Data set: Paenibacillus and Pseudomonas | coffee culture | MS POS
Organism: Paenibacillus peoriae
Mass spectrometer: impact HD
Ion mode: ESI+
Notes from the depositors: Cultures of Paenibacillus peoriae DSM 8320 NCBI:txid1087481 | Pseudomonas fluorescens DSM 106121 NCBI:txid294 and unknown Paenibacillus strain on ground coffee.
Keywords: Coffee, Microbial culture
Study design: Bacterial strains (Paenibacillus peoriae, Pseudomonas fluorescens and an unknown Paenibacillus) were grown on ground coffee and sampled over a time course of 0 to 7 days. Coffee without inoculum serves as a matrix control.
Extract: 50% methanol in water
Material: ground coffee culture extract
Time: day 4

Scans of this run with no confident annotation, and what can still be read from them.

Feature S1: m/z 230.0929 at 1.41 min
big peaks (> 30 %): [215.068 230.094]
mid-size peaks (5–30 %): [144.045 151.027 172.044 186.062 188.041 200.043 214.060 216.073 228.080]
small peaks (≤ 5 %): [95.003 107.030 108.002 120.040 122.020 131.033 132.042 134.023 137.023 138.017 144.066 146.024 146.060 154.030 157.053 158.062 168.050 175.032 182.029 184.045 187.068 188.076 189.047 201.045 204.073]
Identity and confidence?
Best ion formula, uncertain: C12H12N3O2+. (p = 0.66).
Peak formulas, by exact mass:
  144.045: C9H6NO+ loss of C3H6N2O
  214.060: C11H8N3O2+ loss of CH4
  215.068: C11H9N3O2+•
  230.094: C12H12N3O2+ precursor

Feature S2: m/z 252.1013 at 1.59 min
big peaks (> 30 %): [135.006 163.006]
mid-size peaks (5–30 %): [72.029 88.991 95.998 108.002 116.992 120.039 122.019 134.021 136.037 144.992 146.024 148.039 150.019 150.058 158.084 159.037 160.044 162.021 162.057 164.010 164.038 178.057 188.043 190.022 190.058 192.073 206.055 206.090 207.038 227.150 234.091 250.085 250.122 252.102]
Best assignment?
Candidate ion formulas, none certain: C8H18N3O4S+, score 0.23.

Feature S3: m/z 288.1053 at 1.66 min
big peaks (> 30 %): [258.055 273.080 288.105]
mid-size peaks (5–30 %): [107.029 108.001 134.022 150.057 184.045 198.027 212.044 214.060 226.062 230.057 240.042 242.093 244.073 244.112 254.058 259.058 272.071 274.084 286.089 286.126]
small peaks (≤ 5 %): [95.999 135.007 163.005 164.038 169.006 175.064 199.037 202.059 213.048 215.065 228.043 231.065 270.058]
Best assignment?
Candidate ion formulas, none certain: C16H15FNO3+, score 0.20.

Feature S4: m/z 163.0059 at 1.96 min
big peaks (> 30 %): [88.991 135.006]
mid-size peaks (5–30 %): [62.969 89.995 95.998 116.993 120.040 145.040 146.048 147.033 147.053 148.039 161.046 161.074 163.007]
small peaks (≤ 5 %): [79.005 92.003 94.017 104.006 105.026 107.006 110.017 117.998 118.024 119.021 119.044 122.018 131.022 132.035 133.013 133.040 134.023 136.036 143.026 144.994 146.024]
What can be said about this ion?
Likely metal adduct ion. (p = 0.52)

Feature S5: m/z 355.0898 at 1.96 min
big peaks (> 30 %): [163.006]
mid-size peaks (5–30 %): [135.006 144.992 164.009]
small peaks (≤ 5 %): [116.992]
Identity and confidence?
Candidate ion formulas, none certain: C16H14F3N2O4+, score 0.14.

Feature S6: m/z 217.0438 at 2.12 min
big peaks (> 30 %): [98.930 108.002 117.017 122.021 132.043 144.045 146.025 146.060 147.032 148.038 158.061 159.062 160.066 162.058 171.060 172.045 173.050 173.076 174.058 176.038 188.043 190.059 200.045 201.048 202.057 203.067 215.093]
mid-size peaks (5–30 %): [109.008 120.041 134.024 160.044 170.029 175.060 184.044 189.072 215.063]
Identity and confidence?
Likely inorganic or metal-containing ion. This scan alone may not settle the call. (p = 0.75)

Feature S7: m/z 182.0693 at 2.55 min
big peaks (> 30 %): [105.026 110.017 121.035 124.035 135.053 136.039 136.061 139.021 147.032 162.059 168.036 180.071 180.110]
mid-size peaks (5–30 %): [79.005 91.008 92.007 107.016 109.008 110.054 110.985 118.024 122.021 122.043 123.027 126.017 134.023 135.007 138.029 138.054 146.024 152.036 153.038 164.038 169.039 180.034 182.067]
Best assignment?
Mass differences fit H2O + NH3 to 147.032.

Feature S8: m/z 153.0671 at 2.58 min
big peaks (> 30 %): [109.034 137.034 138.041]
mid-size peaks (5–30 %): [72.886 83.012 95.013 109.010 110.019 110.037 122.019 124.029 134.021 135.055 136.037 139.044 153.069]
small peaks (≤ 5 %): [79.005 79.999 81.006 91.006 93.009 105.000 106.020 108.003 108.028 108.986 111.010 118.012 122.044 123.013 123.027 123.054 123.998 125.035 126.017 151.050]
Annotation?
Small ions: 95.013 C5H3O2+, 83.012 C4H3O2+.

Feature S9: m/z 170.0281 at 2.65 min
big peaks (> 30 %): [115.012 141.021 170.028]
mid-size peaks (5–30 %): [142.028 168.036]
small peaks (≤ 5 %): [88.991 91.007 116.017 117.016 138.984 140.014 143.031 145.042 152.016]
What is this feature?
Probably not a sample metabolite as such: calcium adduct ion, CaC9H8N+. (p = 0.57)

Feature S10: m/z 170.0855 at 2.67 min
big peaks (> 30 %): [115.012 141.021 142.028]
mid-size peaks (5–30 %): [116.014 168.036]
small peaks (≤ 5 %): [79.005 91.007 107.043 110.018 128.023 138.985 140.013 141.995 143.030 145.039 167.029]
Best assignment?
Probably not a sample metabolite as such: calcium adduct ion, CaC7H16NO+. (p = 0.65)

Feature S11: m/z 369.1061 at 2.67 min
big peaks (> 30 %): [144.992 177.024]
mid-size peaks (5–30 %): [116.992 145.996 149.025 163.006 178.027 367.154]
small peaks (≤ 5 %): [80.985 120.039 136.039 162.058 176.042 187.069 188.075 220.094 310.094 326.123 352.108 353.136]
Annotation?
Candidate ion formulas, none certain: C17H16F3N2O4+, score 0.13.

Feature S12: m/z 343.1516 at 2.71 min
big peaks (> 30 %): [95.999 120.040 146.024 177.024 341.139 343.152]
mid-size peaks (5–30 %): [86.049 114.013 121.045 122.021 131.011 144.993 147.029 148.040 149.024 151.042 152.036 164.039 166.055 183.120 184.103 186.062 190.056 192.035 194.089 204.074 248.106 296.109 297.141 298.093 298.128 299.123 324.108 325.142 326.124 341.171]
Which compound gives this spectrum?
Mass differences fit NH3 to 326.124, CH3NO to 298.128.

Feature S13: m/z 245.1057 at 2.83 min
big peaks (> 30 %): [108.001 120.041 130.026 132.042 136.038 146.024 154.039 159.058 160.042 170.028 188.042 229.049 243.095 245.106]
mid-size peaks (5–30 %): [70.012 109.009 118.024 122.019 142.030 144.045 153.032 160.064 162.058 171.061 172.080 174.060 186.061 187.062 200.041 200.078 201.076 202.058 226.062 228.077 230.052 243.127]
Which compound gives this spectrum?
Mass differences fit NH3 to 228.077.

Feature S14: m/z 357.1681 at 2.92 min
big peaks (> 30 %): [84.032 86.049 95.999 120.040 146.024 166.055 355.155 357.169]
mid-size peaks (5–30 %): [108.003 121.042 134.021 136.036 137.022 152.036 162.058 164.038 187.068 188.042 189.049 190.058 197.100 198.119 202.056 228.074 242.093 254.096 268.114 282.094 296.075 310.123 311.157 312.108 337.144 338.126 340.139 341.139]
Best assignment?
Mass differences fit NH3 to 340.139, C2H7N to 312.108.

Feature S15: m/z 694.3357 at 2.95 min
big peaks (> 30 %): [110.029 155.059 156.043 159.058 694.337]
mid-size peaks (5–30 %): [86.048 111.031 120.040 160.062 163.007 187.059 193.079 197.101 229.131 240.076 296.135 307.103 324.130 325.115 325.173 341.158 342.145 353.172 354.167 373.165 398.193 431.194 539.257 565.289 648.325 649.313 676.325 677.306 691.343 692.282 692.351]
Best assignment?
Mass differences fit NH3 to 677.306, CH3NO to 649.313.

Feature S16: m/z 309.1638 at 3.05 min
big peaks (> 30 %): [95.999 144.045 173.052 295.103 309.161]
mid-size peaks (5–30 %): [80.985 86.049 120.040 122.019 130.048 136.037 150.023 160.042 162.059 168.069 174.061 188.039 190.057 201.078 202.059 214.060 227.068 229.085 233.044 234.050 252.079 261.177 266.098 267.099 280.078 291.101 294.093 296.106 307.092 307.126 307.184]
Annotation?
Probably not a sample metabolite as such: calcium adduct ion, CaC10H29N4O2S+. (p = 0.59)
